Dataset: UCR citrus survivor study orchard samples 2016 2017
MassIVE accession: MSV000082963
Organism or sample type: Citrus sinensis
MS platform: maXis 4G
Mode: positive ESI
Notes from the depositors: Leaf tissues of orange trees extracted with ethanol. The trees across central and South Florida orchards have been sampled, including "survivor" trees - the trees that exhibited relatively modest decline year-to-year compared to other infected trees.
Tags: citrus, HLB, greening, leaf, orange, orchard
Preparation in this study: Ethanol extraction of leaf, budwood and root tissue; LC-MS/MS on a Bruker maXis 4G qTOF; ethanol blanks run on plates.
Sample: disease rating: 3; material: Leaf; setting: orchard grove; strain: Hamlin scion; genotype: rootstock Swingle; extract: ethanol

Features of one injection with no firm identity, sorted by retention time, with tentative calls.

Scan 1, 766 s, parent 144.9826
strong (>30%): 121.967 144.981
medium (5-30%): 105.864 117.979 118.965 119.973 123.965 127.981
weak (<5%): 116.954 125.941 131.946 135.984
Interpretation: Likely inorganic or metal-containing ion.

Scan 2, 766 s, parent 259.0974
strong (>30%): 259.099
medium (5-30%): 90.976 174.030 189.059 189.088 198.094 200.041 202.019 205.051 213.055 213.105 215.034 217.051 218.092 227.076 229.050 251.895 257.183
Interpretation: Fragment formulas: 229.050 C13H9O4+, 217.051 C12H9O4+, 213.055 C13H9O3+. Likely formula C15H14O4 ([M+H]+, ion C15H15O4+).

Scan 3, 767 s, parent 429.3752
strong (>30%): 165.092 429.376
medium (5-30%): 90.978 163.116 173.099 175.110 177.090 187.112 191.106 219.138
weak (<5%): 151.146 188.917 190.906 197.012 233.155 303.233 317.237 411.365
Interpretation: The ion is C29H49O2+. A better scan would help confirm this.

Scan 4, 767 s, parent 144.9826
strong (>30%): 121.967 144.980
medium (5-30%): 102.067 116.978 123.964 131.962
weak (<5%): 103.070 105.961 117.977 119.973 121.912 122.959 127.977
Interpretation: Likely inorganic or metal-containing ion.

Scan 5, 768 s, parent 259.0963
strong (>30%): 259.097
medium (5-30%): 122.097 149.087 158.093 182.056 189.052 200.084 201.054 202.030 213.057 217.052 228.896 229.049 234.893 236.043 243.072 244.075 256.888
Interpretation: Assigned ions: 229.049 C13H9O4+, 201.054 C12H9O3+. Tentative composition C15H15O4+.

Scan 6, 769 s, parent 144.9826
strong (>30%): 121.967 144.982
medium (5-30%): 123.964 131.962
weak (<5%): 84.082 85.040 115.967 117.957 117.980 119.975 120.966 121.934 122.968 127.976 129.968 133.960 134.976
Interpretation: Likely inorganic or metal-containing ion.

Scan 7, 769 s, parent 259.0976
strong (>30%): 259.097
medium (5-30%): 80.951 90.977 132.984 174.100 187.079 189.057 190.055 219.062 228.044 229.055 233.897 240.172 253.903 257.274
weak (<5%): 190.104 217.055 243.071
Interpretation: Tentative composition C15H15O4+. A better scan would help confirm this.

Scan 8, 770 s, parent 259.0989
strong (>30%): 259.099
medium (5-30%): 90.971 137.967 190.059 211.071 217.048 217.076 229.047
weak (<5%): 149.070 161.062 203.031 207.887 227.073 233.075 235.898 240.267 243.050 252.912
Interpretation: Tentative composition C15H15O4+. A better scan would help confirm this.

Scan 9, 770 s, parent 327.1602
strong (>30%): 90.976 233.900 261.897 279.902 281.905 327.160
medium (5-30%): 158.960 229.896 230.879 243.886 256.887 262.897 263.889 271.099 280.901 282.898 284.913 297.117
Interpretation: Tentative composition C20H23O4+. A better scan would help confirm this. Some main peaks are unassigned, so the spectrum may be mixed.

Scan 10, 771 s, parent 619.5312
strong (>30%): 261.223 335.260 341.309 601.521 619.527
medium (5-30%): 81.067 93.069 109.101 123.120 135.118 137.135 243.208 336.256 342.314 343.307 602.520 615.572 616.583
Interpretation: Likely formula C39H70O5 ([M+H]+, ion C39H71O5+). A better scan would help confirm this.

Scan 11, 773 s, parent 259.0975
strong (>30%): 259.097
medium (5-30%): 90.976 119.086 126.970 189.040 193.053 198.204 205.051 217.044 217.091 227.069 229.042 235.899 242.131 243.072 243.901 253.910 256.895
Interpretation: The ion is C15H15O4+. A better scan would help confirm this.

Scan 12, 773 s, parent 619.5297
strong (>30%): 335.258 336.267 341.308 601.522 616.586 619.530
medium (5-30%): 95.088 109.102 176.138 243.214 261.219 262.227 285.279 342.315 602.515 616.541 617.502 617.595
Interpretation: Assigned ions: 601.522 C39H69O4+, 341.308 C21H41O3+, 335.258 C21H35O3+, 285.279 C18H37O2+, 261.219 C18H29O+, 109.102 C8H13+. Tentative composition C39H71O5+.

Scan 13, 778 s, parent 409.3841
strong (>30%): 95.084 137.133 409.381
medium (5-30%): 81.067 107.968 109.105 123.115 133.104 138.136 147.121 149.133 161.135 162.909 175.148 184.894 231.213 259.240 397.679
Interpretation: Assigned ions: 175.148 C13H19+, 137.133 C10H17+, 123.115 C9H15+, 95.084 C7H11+. Tentative composition C30H49+.

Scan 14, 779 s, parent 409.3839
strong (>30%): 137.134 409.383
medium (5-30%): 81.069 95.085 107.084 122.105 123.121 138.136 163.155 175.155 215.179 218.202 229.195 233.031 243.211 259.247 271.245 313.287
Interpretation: Peaks explained: 137.134 C10H17+, 95.085 C7H11+, 81.069 C6H9+. Tentative composition C30H49+.

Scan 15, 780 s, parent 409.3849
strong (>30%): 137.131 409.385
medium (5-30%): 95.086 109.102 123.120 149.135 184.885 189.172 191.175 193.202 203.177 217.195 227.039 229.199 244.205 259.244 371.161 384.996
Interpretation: The ion is C30H49+. A better scan would help confirm this. Some main peaks are unassigned, so the spectrum may be mixed.

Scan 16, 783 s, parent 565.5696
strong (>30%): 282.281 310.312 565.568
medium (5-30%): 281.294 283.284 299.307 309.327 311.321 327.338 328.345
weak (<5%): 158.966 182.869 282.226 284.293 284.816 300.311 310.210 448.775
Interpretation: Fragments: 310.312 C20H40NO+, 282.281 C18H36NO+. Likely N-[2-(hexadecanoylamino)ethyl]octadecanamide, CCCCCCCCCCCCCCCCCC(=O)NCCNC(=O)CCCCCCCCCCCCCCC or a close isomer (C36H72N2O2, [M+H]+).
Structure candidates for C36H72N2O2 [M+H]+, most likely first: N-[2-(hexadecanoylamino)ethyl]octadecanamide, CCCCCCCCCCCCCCCCCC(=O)NCCNC(=O)CCCCCCCCCCCCCCC: 71%; something else: 29%

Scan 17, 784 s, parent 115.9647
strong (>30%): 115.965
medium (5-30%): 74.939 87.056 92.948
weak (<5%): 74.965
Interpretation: Likely inorganic or metal-containing ion. A better scan would help confirm this.

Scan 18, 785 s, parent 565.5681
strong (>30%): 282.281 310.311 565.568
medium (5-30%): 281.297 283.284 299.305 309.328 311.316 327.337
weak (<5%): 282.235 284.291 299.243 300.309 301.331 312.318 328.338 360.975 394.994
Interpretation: Main product ions: 310.311 C20H40NO+, 282.281 C18H36NO+. Likely N-[2-(hexadecanoylamino)ethyl]octadecanamide, CCCCCCCCCCCCCCCCCC(=O)NCCNC(=O)CCCCCCCCCCCCCCC or a close isomer (C36H72N2O2, [M+H]+).
Structure candidates for C36H72N2O2 [M+H]+, most likely first: N-[2-(hexadecanoylamino)ethyl]octadecanamide, CCCCCCCCCCCCCCCCCC(=O)NCCNC(=O)CCCCCCCCCCCCCCC: 73%; something else: 27%

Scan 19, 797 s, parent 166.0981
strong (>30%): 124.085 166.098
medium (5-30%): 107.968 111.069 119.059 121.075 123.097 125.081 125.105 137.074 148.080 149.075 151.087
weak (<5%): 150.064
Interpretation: The ion is C8H12N3O+. A better scan would help confirm this.

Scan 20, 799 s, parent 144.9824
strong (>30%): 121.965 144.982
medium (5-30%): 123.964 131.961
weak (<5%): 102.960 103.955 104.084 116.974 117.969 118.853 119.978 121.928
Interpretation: Likely inorganic or metal-containing ion.

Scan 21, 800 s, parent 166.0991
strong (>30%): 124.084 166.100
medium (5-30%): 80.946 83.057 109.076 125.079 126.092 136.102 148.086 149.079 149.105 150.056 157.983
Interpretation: Low-mass fragments fit 109.076 C6H9N2+.

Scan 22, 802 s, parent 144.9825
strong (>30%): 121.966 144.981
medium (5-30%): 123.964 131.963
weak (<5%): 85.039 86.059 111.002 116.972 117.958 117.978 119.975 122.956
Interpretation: Likely inorganic or metal-containing ion.

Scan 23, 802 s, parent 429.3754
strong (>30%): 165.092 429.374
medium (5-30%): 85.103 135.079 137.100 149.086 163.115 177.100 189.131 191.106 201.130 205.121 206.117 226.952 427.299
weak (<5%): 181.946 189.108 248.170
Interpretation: The ion is C29H49O2+. A better scan would help confirm this.

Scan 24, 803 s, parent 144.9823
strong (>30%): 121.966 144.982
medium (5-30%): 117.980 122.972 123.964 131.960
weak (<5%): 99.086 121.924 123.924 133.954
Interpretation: Likely inorganic or metal-containing ion.

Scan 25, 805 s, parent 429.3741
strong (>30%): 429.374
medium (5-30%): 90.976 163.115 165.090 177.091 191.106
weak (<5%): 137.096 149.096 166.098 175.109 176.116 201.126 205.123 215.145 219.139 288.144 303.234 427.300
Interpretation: Tentative composition C29H49O2+.
